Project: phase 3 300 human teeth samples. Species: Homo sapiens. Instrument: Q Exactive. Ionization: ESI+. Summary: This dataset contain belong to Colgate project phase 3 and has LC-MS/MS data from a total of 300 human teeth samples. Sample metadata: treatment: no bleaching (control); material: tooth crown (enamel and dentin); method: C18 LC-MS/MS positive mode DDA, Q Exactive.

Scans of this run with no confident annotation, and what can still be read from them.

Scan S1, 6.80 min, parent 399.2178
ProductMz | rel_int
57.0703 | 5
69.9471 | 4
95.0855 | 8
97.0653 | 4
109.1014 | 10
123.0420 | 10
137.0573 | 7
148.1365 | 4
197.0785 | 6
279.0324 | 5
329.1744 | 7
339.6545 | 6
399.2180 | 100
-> Best ion formula, uncertain: C24H31O5+.

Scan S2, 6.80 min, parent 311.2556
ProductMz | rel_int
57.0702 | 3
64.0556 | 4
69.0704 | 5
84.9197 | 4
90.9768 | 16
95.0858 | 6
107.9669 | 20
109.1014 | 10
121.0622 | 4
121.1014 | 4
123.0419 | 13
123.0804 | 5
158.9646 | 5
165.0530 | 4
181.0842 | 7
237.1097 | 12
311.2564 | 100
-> Composition C17H36NaO3+; not identified further. Another ion of the same compound would help confirm this.

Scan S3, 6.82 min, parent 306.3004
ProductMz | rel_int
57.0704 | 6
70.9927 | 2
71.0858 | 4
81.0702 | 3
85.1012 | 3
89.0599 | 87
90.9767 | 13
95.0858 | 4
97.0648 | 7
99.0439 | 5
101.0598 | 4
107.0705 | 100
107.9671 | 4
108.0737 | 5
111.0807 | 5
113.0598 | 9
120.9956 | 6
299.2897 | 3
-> [M+NH4]+ of C17H36O3; a weak lead is 2-(2-tridecoxyethoxy)ethanol, CCCCCCCCCCCCCOCCOCCO or something close to it. (p = 0.64).
Ranked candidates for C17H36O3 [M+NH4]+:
2-(2-tridecoxyethoxy)ethanol, CCCCCCCCCCCCCOCCOCCO (64%)
other (36%)
Assigned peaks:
m/z 57.0704 C4H9+
m/z 71.0858 C5H11+
m/z 97.0648 C6H9O+
m/z 101.0598 C5H9O2+
m/z 107.0705 C4H11O3+
m/z 111.0807 C7H11O+

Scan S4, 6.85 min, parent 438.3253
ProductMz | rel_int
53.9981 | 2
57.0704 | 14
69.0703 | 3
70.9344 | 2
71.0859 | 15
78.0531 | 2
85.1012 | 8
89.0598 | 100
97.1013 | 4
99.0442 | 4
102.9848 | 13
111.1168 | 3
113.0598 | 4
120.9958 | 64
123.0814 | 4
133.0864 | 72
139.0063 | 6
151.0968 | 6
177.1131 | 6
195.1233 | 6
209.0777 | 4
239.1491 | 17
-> By mass alone: 133.0864 C6H13O3+, 89.0598 C4H9O2+, 85.1012 C6H13+, 71.0859 C5H11+, 57.0704 C4H9+. Often a marker: 133.0864 (polyethylene glycol unit), 89.0598 (polyethylene glycol unit); isomers are possible. Tentative formulas, best first: C22H48NO5S+ 0.20.

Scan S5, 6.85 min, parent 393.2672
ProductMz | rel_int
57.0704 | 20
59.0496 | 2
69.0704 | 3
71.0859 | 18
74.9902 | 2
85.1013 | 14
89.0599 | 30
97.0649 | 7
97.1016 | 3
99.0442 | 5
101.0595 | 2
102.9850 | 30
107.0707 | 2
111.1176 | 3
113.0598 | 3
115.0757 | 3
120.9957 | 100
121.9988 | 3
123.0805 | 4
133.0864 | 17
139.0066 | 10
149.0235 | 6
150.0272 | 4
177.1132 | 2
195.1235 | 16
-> Best ion formula, uncertain: C20H41O5S+. (p = 0.53).
Assigned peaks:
m/z 57.0704 C4H9+
m/z 71.0859 C5H11+
m/z 85.1013 C6H13+
m/z 97.0649 C6H9O+
m/z 99.0442 C5H7O2+
m/z 102.9850 C3H3O2S+
m/z 120.9957 C3H5O3S+
m/z 123.0805 C8H11O+
m/z 139.0066 C3H7O4S+
m/z 195.1235 C8H19O5+

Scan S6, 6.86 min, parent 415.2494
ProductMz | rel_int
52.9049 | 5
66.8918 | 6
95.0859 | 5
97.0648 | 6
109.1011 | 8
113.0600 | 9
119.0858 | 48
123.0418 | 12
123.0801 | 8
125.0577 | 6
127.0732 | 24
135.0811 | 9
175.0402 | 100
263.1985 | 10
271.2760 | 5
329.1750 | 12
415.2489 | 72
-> Best ion formula, uncertain: C20H40NaO5S+. (p = 0.68).
Assigned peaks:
m/z 95.0859 C7H11+
m/z 97.0648 C6H9O+
m/z 109.1011 C8H13+
m/z 113.0600 C6H9O2+
m/z 119.0858 C9H11+
m/z 123.0418 C5H8NaO2+
m/z 123.0801 C8H11O+
m/z 125.0577 C5H10NaO2+
m/z 127.0732 C5H12NaO2+
m/z 135.0811 C9H11O+
m/z 263.1985 C15H28NaO2+
m/z 329.1750 C15H30NaO4S+ (loss of C5H10O)
m/z 415.2489 C20H40NaO5S+ precursor

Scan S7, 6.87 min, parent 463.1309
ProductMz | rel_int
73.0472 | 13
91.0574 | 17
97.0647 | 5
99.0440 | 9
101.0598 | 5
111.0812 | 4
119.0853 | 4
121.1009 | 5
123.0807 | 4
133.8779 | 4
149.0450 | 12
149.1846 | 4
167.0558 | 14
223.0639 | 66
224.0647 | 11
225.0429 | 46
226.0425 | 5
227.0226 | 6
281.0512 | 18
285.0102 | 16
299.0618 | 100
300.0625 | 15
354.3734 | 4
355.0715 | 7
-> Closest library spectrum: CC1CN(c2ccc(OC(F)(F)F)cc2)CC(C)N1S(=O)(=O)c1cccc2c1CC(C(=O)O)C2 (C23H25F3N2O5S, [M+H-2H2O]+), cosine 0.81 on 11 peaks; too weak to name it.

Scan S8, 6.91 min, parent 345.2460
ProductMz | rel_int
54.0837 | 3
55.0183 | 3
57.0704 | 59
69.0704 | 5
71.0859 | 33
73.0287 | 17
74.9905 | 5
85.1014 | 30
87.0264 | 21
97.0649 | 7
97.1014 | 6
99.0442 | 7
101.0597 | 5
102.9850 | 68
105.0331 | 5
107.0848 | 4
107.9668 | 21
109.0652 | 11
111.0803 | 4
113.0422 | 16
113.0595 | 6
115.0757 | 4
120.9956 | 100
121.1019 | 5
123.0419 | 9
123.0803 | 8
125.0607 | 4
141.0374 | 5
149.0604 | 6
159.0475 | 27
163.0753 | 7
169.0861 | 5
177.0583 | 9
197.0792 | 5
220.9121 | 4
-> Best ion formula, uncertain: C19H37O3S+. (p = 0.65).
Assigned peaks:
m/z 57.0704 C4H9+
m/z 69.0704 C5H9+
m/z 71.0859 C5H11+
m/z 73.0287 C3H5O2+
m/z 74.9905 C2H3OS+
m/z 85.1014 C6H13+
m/z 87.0264 C4H7S+
m/z 97.0649 C6H9O+
m/z 97.1014 C7H13+
m/z 99.0442 C5H7O2+
m/z 101.0597 C5H9O2+
m/z 102.9850 C3H3O2S+
m/z 105.0331 C7H5O+
m/z 109.0652 C7H9O+
m/z 111.0803 C7H11O+
m/z 113.0422 C6H9S+
m/z 113.0595 C6H9O2+
m/z 115.0757 C6H11O2+
m/z 120.9956 C3H5O3S+
m/z 121.1019 C9H13+
m/z 123.0803 C8H11O+
m/z 125.0607 C7H9O2+
m/z 141.0374 C7H9OS+
m/z 159.0475 C7H11O2S+
m/z 169.0861 C9H13O3+
m/z 177.0583 C7H13O3S+
